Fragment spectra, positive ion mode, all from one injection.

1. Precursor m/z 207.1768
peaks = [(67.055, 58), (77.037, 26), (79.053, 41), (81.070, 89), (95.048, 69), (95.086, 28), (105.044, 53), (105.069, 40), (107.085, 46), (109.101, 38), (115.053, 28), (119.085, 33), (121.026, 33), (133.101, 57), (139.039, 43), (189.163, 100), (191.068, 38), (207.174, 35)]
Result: Composition C14H23O+; not identified further. tR 6.3 min.

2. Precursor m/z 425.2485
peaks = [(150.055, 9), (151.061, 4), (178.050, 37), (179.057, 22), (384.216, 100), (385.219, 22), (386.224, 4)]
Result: Ion formula probably C25H33N2O4+. This ion alone may not settle the call. Confidence 0.52. tR 6.4 min.
Peak assignments: 150.055 C8H8NO2+; 178.050 C9H8NO3+; 179.057 C9H9NO3+•; 384.216 C23H30NO4+ loss of C2H3N

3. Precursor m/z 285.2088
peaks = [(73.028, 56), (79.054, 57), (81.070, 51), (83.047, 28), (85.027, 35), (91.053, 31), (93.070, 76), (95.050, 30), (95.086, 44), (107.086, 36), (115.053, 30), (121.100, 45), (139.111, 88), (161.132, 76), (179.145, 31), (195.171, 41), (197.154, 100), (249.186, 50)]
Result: Likely formula C16H28O4 ([M+H]+, ion C16H29O4+). Confidence 0.81. tR 6.6 min.
Peak assignments: 73.028 C3H5O2+; 79.054 C6H7+; 81.070 C6H9+; 85.027 C4H5O2+; 91.053 C7H7+ loss of C9H22O4; 93.070 C7H9+ loss of C9H20O4; 95.050 C6H7O+ loss of C10H22O3; 95.086 C7H11+ loss of C9H18O4; 107.086 C8H11+ loss of C8H18O4; 139.111 C9H15O+ loss of C7H14O3; 197.154 C12H21O2+ loss of C4H8O2; 249.186 C16H25O2+ loss of 2 H2O

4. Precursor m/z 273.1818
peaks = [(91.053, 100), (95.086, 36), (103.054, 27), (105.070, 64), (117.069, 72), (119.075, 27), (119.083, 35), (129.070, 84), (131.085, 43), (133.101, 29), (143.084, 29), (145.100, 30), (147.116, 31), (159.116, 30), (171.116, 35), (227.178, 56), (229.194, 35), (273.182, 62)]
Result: Low-mass fragments fit 147.116 C11H15+, 105.070 C8H9+, 95.086 C7H11+, 91.053 C7H7+. Tentative formulas, best first: C13H25N2O4+ (score 0.24, explains 68%). tR 6.7 min.

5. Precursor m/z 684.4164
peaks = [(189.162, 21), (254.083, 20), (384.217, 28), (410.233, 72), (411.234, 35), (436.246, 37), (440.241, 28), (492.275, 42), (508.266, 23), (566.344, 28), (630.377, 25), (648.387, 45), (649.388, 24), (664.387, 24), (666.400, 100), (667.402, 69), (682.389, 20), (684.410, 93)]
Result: Ion formula probably C39H58NO9+. Confidence 0.57. tR 6.7 min.
Peak assignments: 384.217 C23H30NO4+; 410.233 C25H32NO4+; 436.246 C27H34NO4+; 440.241 C26H34NO5+; 492.275 C30H38NO5+ loss of C9H20O4; 508.266 C30H38NO6+ loss of C9H20O3; 566.344 C34H48NO6+ loss of C5H10O3; 630.377 C39H52NO6+ loss of 3 H2O; 648.387 C39H54NO7+ loss of 2 H2O; 666.400 C39H56NO8+ loss of H2O; 667.402 C39H57NO8+•; 684.410 precursor

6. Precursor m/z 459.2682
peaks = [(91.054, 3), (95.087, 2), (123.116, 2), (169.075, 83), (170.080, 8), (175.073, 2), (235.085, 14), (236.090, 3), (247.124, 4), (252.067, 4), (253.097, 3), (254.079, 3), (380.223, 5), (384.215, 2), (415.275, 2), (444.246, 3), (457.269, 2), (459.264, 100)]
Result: Tentative formulas, best first: C29H35N2O3+ (score 0.33, explains 75%). tR 6.7 min.

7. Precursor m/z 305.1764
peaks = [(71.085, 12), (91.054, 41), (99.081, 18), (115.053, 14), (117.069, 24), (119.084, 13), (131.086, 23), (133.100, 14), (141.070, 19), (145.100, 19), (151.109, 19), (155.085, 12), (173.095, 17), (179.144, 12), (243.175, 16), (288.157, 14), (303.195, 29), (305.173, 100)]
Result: Low-mass fragments fit 155.085 C12H11+, 145.100 C11H13+, 141.070 C11H9+, 131.086 C10H11+, 91.054 C7H7+, 71.085 C5H11+. tR 6.8 min.

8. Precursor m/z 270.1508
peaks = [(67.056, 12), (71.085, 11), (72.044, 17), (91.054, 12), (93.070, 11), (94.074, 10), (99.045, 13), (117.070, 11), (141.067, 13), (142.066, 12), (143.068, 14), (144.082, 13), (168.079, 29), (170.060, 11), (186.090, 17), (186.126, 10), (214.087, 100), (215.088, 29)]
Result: Likely formula C17H19NO2 ([M+H]+, ion C17H20NO2+). Confidence 0.73. tR 6.8 min.
Structure candidates for C17H19NO2 [M+H]+, most likely first: tert-butyl 3-(3-methyl-2-pyridinyl)benzoate, Cc1cccnc1-c1cccc(C(=O)OC(C)(C)C)c1 0.15; something else 0.85
Peak assignments: 71.085 C5H11+ loss of C12H9NO2; 72.044 C3H6NO+ loss of C14H14O; 91.054 C7H7+ loss of C10H13NO2; 93.070 C7H9+ loss of C10H11NO2; 117.070 C9H9+ loss of C8H11NO2; 142.066 C10H8N+ loss of C7H12O2; 170.060 C11H8NO+ loss of C6H12O; 186.090 C12H12NO+ loss of C5H8O; 186.126 C13H16N+ loss of C4H4O2; 214.087 C13H12NO2+ loss of C4H8

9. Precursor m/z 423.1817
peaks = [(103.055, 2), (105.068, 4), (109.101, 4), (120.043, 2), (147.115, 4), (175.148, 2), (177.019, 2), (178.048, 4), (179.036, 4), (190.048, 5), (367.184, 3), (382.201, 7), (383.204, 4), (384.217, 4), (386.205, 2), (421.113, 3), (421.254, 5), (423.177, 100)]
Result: Low-mass fragments fit 109.101 C8H13+, 103.055 C8H7+. tR 6.9 min.

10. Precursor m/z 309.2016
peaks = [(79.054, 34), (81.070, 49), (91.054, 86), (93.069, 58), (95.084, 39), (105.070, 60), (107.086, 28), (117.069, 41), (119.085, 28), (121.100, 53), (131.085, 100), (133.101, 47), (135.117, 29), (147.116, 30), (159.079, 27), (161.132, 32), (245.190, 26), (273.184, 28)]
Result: Low-mass fragments fit 135.117 C10H15+, 107.086 C8H11+, 105.070 C8H9+, 93.069 C7H9+, 91.054 C7H7+, 81.070 C6H9+, 79.054 C6H7+. Tentative formulas, best first: C17H29N2OS+ (score 0.24, explains 91%). tR 6.9 min.

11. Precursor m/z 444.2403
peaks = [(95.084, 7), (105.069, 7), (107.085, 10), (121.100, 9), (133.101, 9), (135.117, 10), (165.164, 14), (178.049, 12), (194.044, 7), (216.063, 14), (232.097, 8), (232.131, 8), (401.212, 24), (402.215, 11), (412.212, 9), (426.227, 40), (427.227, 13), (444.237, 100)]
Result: Ion formula probably C25H34NO6+. A better scan would help confirm this. Confidence 0.72. tR 7.0 min.
Structure candidates for C25H33NO6 [M+H]+, most likely first: Chartarlactam K, CC(=O)OC1C(O)CC2(C)C(CCC(C)C23Cc2c(O)cc4c(c2O3)CNC4=O)C1(C)C 0.20; something else 0.80
Peak assignments: 95.084 C7H11+; 105.069 C8H9+; 107.085 C8H11+; 135.117 C10H15+; 165.164 C12H21+; 178.049 C9H8NO3+; 194.044 C9H8NO4+; 216.063 C9H12O6+•; 232.097 C13H14NO3+; 412.212 C24H30NO5+ loss of CH4O; 426.227 C25H32NO5+ loss of H2O; 444.237 precursor

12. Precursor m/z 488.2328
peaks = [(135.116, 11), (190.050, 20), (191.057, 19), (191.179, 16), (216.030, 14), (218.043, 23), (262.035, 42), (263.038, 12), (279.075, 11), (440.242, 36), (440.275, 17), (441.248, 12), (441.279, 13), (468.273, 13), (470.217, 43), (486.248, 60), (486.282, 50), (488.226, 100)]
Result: Precursor loses H2O to 470.217. tR 7.1 min.

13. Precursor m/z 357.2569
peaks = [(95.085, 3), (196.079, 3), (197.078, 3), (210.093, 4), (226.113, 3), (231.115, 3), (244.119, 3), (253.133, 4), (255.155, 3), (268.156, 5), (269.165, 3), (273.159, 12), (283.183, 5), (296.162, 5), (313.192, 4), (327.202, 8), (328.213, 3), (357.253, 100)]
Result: Ion formula probably C22H33N2O2+. tR 7.3 min.

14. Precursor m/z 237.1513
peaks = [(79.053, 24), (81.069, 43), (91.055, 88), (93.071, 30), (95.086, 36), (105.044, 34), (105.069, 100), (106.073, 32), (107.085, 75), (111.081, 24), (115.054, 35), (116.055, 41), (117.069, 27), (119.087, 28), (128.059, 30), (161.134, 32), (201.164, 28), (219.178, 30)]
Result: Composition C14H21O3+; not identified further. tR 7.3 min.

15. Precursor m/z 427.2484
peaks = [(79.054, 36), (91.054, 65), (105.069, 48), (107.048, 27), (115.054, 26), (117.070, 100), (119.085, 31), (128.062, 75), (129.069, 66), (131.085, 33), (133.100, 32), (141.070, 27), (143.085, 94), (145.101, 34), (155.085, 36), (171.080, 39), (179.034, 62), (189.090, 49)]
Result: Low-mass fragments fit 155.085 C12H11+, 145.101 C11H13+, 143.085 C11H11+, 141.070 C11H9+, 129.069 C10H9+, 119.085 C9H11+, 117.070 C9H9+, 115.054 C9H7+, 91.054 C7H7+, 79.054 C6H7+. Tentative formulas, best first: C21H35N2O7+ (score 0.19, explains 96%); C19H40O8P+ (score 0.16, explains 100%). tR 7.3 min.

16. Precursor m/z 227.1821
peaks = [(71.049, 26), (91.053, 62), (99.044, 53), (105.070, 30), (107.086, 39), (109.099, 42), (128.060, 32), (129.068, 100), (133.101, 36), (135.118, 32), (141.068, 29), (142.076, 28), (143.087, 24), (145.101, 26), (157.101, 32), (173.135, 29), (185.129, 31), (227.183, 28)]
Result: Ion formula probably C17H23+. The call may need more than this one scan. Much of the strong signal is not assigned to this ion. tR 7.5 min.

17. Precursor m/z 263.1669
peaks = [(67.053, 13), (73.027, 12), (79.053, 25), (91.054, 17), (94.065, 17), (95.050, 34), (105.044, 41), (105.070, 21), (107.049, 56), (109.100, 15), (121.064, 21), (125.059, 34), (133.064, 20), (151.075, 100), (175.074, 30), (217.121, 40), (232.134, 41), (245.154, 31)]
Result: Likely formula C16H22O3 ([M+H]+, ion C16H23O3+). Confidence 0.79. tR 7.5 min.
Peak assignments: 73.027 C3H5O2+ loss of C13H18O; 79.053 C6H7+ loss of C10H16O3; 91.054 C7H7+ loss of C9H16O3; 95.050 C6H7O+ loss of C10H16O2; 105.070 C8H9+ loss of C8H14O3; 107.049 C7H7O+ loss of C9H16O2; 109.100 C8H13+ loss of C8H10O3; 121.064 C8H9O+ loss of C8H14O2; 125.059 C7H9O2+ loss of C9H14O; 133.064 C9H9O+ loss of C7H14O2; 151.075 C9H11O2+ loss of C7H12O; 217.121 C14H17O2+ loss of C2H6O; 245.154 C16H21O2+ loss of H2O

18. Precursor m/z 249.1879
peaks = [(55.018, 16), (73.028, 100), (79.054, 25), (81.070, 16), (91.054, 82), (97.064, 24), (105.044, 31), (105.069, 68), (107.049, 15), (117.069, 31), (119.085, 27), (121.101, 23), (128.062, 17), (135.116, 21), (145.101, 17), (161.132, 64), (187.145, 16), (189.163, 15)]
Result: Tentatively the lipid FA 14:4 ethyl ester (C16H24O2, [M+H]+). Confidence 0.54. tR 7.6 min.
Peak assignments: 55.018 C3H3O+ loss of C13H22O; 73.028 C3H5O2+ loss of C13H20; 79.054 C6H7+ loss of C10H18O2; 81.070 C6H9+ loss of C10H16O2; 91.054 C7H7+ loss of C9H18O2; 97.064 C6H9O+ loss of C10H16O; 105.069 C8H9+ loss of C8H16O2; 107.049 C7H7O+ loss of C9H18O; 117.069 C9H9+ loss of C7H16O2; 119.085 C9H11+ loss of C7H14O2; 128.062 C10H8+•; 135.116 C10H15+ loss of C6H10O2; 145.101 C11H13+ loss of C5H12O2; 161.132 C12H17+ loss of C4H8O2; 189.163 C14H21+ loss of C2H4O2

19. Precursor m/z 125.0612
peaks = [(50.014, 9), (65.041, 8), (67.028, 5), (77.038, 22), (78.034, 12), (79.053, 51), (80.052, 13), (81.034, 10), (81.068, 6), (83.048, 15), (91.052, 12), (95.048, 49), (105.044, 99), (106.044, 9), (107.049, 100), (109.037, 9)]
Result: Likely formula C7H8O2 ([M+H]+, ion C7H9O2+). tR 7.7 min.

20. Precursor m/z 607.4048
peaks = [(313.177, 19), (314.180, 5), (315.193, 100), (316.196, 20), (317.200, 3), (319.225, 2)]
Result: Ion formula probably C36H56NaO6+. Confidence 0.53. tR 7.7 min.

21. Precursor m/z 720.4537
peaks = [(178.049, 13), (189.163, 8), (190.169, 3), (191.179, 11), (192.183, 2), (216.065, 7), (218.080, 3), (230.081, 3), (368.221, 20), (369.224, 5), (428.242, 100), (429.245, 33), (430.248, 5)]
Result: Tentative formulas, best first: C43H62NO8+ (score 0.15, explains 87%). tR 7.8 min.

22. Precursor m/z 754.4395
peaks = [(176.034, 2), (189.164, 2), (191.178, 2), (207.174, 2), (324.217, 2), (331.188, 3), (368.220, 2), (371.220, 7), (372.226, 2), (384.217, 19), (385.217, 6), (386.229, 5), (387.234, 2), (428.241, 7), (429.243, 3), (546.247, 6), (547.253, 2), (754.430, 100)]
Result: Ion formula probably C46H60NO8+. Confidence 0.59. tR 7.8 min.
Structure candidates for C46H59NO8 [M+H]+, most likely first: Chartarlactam Q, CC1CCC2C(C)(C)C(=O)CCC2(C)C12Cc1c(O)cc3c(c1O2)CN(C1OCc2cc(O)c4c(c21)OC1(C4)C(C)CCC2C(C)(C)C(O)CCC21C)C3=O 0.21; CC1C=CC2C(C)(C)C(O)CCC2(C)C12Cc1c(O)cc3c(c1O2)CN(C1OCc2cc(O)c4c(c21)OC1(C4)C(C)CCC2C(C)(C)C(O)CCC21C)C3=O (in silico) 0.04; CC1CCC2C(C)(C)C(O)=CCC2(C)C12Cc1c(O)cc3c(c1O2)CN(C1OCc2cc(O)c4c(c21)OC1(C4)C(C)CCC2C(C)(C)C(O)CCC21C)C3=O (in silico) 0.03; something else 0.72
Peak assignments: 176.034 C9H6NO3+; 189.164 C14H21+; 191.178 C14H23+; 207.174 C14H23O+; 324.217 C18H30NO4+; 331.188 C20H27O4+; 368.220 C23H30NO3+; 371.220 C23H31O4+; 384.217 C23H30NO4+; 428.241 C25H34NO5+; 429.243 C29H33O3+; 546.247 C32H36NO7+; 754.430 precursor

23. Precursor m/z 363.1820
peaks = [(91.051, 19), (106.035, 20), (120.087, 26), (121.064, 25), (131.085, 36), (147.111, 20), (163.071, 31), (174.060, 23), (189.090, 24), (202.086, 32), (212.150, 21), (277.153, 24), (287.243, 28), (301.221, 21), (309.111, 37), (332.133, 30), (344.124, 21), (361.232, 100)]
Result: Low-mass fragments fit 131.085 C10H11+. tR 7.9 min.

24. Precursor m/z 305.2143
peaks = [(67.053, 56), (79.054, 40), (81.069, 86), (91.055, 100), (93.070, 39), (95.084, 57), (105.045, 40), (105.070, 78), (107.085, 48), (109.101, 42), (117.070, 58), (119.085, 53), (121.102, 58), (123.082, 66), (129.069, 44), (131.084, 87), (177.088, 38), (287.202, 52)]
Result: Low-mass fragments fit 105.070 C8H9+, 93.070 C7H9+, 91.055 C7H7+, 79.054 C6H7+. tR 8.0 min.

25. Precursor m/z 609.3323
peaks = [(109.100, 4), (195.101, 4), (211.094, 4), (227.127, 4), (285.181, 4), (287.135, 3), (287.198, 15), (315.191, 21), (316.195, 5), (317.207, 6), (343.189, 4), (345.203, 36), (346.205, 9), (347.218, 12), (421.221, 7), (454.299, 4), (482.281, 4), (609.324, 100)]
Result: Ion formula probably C30H50NaO11+. tR 8.1 min.
Peak assignments: 109.100 C8H13+; 195.101 C11H15O3+; 211.094 C9H16NaO4+; 227.127 C12H19O4+; 285.181 C17H26NaO2+; 287.135 C10H23O9+; 315.191 C18H28NaO3+; 317.207 C18H30NaO3+; 343.189 C19H28NaO4+; 345.203 C19H30NaO4+; 347.218 C19H32NaO4+; 609.324 precursor

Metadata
Organism: Stachybotrys
Acquired on: Xevo G2 Q-Tof
Treatment: SAHA (HDAC inhibitor)
Title: Stachybotrys at
